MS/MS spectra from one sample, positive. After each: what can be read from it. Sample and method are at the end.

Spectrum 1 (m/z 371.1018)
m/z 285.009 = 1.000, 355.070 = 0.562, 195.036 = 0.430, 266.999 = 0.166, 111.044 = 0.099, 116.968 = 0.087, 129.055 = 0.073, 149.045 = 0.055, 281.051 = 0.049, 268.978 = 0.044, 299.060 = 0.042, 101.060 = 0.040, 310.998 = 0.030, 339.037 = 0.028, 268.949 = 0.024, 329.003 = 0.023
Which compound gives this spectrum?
Reads as siloxane background ion. Eluted at 16.0 min.

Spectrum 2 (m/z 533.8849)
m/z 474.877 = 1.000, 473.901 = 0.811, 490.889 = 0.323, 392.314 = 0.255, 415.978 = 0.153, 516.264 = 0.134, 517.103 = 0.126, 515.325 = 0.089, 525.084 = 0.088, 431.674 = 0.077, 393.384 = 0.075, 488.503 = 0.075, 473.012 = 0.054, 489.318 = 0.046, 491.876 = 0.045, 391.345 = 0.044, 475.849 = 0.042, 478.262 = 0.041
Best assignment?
Reads as inorganic or metal-containing ion. A better scan would help confirm this. Eluted at 17.4 min.

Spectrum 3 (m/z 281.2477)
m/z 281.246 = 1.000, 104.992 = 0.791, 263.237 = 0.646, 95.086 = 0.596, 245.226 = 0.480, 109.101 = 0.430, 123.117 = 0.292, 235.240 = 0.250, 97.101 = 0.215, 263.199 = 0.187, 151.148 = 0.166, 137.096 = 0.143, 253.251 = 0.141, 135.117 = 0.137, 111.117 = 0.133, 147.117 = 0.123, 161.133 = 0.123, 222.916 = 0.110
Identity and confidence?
Ion formula C18H33O2+; adduct and structure open. Eluted at 15.9 min.
Assigned peaks: 281.246 precursor | 263.237 C18H31O+ (loss of H2O) | 245.226 C18H29+ (loss of 2 H2O) | 151.148 C11H19+ | 147.117 C11H15+ | 137.096 C9H13O+ | 135.117 C10H15+ | 123.117 C9H15+ | 111.117 C8H15+ | 109.101 C8H13+ | 97.101 C7H13+ | 95.086 C7H11+

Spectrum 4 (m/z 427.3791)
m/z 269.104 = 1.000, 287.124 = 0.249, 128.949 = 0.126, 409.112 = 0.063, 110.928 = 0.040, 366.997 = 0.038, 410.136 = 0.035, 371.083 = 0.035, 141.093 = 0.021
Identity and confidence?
Ion formula C26H51O4+; adduct and structure open. A better scan would help confirm this. Some main peaks are unassigned, so the spectrum may be mixed. Eluted at 14.7 min.

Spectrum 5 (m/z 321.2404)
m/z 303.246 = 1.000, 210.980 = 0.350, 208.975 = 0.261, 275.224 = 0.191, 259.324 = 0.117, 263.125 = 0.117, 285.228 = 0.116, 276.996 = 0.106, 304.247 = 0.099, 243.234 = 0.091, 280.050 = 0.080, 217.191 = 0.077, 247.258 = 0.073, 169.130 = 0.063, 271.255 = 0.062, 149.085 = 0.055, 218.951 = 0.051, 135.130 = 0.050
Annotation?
Tentative composition C18H34NaO3+. Another ion of the same compound would help confirm this. Eluted at 16.2 min.

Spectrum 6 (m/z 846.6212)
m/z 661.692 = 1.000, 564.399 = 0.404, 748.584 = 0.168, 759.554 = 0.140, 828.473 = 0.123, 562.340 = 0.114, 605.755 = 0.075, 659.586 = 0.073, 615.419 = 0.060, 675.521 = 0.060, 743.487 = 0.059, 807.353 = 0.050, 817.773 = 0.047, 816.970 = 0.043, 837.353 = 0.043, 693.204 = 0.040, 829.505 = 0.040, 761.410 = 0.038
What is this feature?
Tentative composition C46H89NO10P+. A better scan would help confirm this. Eluted at 16.8 min.

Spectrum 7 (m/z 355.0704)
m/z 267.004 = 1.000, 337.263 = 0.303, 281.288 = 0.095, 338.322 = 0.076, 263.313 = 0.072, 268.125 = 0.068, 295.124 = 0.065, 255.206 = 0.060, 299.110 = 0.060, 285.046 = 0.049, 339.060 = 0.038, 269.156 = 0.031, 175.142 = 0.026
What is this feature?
Reads as siloxane background ion. A better scan would help confirm this. Eluted at 15.4 min.

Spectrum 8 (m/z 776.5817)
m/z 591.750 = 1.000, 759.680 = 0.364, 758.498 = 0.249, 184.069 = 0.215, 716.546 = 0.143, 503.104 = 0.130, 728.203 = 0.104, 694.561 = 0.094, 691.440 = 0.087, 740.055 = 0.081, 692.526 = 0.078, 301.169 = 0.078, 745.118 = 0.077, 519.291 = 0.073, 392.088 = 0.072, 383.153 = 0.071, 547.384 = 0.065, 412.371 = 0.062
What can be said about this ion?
Tentative composition C42H83NO9P+. Some main peaks are unassigned, so the spectrum may be mixed. Eluted at 16.7 min.

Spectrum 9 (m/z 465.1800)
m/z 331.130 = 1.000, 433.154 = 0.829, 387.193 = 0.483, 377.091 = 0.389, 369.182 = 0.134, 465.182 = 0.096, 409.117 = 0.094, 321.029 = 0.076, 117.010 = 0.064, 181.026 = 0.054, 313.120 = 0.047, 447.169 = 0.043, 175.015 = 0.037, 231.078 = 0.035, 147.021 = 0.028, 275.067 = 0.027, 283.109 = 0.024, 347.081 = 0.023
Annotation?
Neutral losses: CH4O to 433.154. Ranked ion formulas (unconfirmed): C20H35O8P2+ (score 0.64, explains 98%). Top candidate: [M+H]+ of C20H34O8P2. If C20H35O8P2+: fragments: 447.169 C20H33O7P2+, 433.154 C19H31O7P2+, 409.117 C16H27O8P2+, 377.091 C15H23O7P2+, 369.182 C19H30O5P+, 321.029 C11H15O7P2+, 313.120 C15H22O5P+, 181.026 C5H10O5P+. Eluted at 15.1 min.

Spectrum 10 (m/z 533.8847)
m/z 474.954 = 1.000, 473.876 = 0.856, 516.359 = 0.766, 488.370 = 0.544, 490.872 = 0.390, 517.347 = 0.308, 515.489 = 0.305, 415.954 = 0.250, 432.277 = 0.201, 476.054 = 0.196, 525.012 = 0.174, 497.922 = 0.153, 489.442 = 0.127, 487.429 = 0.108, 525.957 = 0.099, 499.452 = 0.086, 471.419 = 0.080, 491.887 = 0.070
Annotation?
Reads as inorganic or metal-containing ion. A better scan would help confirm this. Eluted at 16.1 min.

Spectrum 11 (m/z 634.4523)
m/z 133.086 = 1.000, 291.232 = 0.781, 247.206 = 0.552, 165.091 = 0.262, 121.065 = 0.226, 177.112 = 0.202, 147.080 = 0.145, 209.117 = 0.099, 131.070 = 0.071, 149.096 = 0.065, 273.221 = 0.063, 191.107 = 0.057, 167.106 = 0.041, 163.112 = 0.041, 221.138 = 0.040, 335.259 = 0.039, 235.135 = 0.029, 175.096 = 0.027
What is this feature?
Tentatively Nonoxynol-9, CCCCCCCCCc1ccc(OCCOCCOCCOCCOCCOCCOCCOCCOCCO)cc1 (C33H60O10, [M+NH4]+). Likely class: Phenol ethers. Eluted at 14.4 min.
Assigned peaks: 291.232 C19H31O2+ | 273.221 C19H29O+ | 247.206 C17H27O+ | 221.138 C10H21O5+ | 209.117 C12H17O3+ | 191.107 C12H15O2+ | 177.112 C8H17O4+ | 167.106 C10H15O2+ | 165.091 C10H13O2+ | 163.112 C11H15O+ | 149.096 C10H13O+ | 147.080 C10H11O+ | 133.086 C6H13O3+ | 131.070 C6H11O3+ | 121.065 C8H9O+
Ranked candidates for C33H60O10 [M+NH4]+: Nonoxynol-9, CCCCCCCCCc1ccc(OCCOCCOCCOCCOCCOCCOCCOCCOCCO)cc1, p=52% | CCC(C)CCC(CC)c1ccc(OCCOCCOCCOCCOCCOCCOCCOCCOCCO)cc1, p=7% | CCC(C)CC(C)(CC)c1ccc(OCCOCCOCCOCCOCCOCCOCCOCCOCCO)cc1, p=6% | CCCCCCC(C)(C)c1ccc(OCCOCCOCCOCCOCCOCCOCCOCCOCCO)cc1, p=5% | not listed, p=30%

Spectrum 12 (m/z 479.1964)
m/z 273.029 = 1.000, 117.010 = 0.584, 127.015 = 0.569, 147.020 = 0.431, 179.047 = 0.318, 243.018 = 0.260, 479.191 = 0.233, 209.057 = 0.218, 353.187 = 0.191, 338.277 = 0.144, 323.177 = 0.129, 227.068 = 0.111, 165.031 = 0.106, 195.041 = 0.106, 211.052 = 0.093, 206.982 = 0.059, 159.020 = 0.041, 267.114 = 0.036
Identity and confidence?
C21H37O8P2+; most likely C21H36O8P2 as [M+H]+. No structure assigned. Eluted at 14.5 min.
Assigned peaks: 479.191 precursor | 353.187 C19H30O4P+ | 323.177 C18H28O3P+ | 273.029 C7H15O7P2+ | 243.018 C6H13O6P2+ | 211.052 C10H12O3P+ | 209.057 C7H14O5P+ | 206.982 C2H9O7P2+ | 195.041 C6H12O5P+ | 179.047 C6H12O4P+ | 165.031 C5H10O4P+ | 159.020 C6H8O3P+ | 147.020 C5H8O3P+ | 127.015 C2H8O4P+
Ranked candidates for C21H36O8P2 [M+H]+: COP(=O)(OC)OCC1(CO)COP(Oc2ccc(C(C)(C)C)cc2C(C)(C)C)OC1 (in silico), p=13% | not listed, p=87%

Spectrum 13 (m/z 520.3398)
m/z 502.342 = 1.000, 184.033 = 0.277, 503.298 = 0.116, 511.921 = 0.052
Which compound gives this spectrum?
Ion formula C26H51NO7P+; adduct and structure open. A better scan would help confirm this. Some main peaks are unassigned, so the spectrum may be mixed. Eluted at 15.3 min.

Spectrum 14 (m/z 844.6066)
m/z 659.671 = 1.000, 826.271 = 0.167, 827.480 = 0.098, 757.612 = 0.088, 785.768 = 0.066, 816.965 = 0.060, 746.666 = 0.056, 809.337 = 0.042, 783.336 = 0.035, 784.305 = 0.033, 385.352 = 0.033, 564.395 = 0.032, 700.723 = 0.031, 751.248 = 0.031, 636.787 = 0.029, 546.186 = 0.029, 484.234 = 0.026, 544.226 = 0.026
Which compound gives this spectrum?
Tentative composition C46H87NO10P+. Eluted at 14.5 min.
Assigned peaks: 757.612 C44H86O7P+ (loss of C2HNO3) | 659.671 C45H87O2+

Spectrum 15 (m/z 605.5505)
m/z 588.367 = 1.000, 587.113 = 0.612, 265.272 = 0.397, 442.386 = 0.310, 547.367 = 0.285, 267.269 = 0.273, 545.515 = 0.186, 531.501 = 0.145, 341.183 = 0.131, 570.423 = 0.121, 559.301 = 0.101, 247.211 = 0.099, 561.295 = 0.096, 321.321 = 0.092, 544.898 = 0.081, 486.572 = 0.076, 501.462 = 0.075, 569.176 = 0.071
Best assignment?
Tentative composition C39H73O4+. Eluted at 17.0 min.

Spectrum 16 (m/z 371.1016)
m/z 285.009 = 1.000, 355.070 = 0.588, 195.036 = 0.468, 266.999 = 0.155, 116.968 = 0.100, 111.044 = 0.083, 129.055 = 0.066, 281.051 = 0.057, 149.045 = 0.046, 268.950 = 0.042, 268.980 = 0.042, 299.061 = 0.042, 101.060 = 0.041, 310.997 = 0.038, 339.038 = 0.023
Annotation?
Reads as siloxane background ion. Eluted at 17.1 min.

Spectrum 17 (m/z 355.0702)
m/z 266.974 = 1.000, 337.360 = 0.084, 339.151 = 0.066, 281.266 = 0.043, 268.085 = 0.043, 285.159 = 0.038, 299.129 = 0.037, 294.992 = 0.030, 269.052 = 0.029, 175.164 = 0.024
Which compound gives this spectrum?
Reads as siloxane background ion. A better scan would help confirm this. Eluted at 14.3 min.

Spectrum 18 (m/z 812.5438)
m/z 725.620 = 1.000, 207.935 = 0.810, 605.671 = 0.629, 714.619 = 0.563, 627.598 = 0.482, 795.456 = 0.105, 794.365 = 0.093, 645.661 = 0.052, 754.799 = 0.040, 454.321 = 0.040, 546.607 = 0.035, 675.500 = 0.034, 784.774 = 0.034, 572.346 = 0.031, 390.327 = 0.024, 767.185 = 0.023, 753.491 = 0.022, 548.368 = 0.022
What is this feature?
Tentative composition C44H79NO10P+. Some main peaks are unassigned, so the spectrum may be mixed. Eluted at 15.6 min.

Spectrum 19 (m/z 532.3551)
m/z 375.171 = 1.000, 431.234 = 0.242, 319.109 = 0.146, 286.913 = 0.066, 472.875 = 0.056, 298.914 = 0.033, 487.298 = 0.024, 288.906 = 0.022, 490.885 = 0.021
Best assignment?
Ranked ion formulas (unconfirmed): C31H51NO4P+ (score 0.72, explains 50%). Top candidate: [M+H]+ of C31H50NO4P. If C31H51NO4P+: fragment formulas: 431.234 C25H36O4P+, 375.171 C21H28O4P+, 319.109 C17H20O4P+. Eluted at 14.8 min.

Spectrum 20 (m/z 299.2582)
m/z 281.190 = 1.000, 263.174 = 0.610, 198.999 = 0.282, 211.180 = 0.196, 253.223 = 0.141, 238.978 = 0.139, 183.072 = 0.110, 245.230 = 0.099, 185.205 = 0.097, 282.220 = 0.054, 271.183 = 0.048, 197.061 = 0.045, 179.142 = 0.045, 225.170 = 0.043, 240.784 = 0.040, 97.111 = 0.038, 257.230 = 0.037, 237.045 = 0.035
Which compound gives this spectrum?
Tentative composition C18H35O3+. A better scan would help confirm this. Some main peaks are unassigned, so the spectrum may be mixed. Eluted at 17.0 min.

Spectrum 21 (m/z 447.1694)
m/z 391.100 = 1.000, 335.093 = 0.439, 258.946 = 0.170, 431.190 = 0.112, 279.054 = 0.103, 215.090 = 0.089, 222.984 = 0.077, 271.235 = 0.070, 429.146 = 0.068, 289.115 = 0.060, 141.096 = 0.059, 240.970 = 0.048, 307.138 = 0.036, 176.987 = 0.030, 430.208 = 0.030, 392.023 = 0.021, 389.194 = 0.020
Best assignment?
Tentative composition C21H27N4O5S+. A better scan would help confirm this. Eluted at 15.1 min.

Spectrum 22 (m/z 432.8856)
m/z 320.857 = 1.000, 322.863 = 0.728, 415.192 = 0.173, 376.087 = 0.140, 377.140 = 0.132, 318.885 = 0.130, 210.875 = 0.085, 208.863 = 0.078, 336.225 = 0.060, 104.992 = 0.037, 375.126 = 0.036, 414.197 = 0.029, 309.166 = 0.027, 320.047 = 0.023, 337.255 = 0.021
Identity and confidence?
Reads as inorganic or metal-containing ion. A better scan would help confirm this. Eluted at 14.4 min.

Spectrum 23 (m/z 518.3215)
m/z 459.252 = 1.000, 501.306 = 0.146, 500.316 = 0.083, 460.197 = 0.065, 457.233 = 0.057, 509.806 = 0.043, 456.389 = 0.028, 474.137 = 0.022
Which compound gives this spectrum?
Tentative composition C24H50NNaO7P+. Eluted at 17.6 min.

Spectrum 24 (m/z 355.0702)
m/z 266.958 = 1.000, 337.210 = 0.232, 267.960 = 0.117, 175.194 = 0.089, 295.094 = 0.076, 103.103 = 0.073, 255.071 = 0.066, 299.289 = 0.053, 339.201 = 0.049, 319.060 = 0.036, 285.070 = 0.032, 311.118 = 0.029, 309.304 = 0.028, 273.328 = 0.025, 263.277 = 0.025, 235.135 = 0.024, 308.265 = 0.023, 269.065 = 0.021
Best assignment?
Reads as siloxane background ion. A better scan would help confirm this. Eluted at 16.6 min.

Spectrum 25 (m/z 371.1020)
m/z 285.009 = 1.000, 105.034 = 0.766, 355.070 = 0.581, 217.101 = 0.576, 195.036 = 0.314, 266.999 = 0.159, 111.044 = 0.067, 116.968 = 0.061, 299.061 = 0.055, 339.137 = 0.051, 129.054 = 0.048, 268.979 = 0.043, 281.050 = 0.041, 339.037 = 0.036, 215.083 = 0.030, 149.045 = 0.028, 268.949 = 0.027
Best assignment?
Reads as siloxane background ion. A better scan would help confirm this. Eluted at 14.9 min.

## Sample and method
Species: Homo sapiens
MS platform: LTQ Orbitrap Velos
Preparation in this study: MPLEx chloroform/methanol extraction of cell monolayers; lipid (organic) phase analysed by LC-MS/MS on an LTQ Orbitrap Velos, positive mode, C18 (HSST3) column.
Run details: time: 0 h; treatment: mock infection; method: lipidomics LC-MS/MS, positive mode, C18 column, LTQ Orbitrap Velos; material: cultured lung cells, lipid extract; extract: MPLEx chloroform/methanol, organic phase (lipids); strain: Calu-3
Title: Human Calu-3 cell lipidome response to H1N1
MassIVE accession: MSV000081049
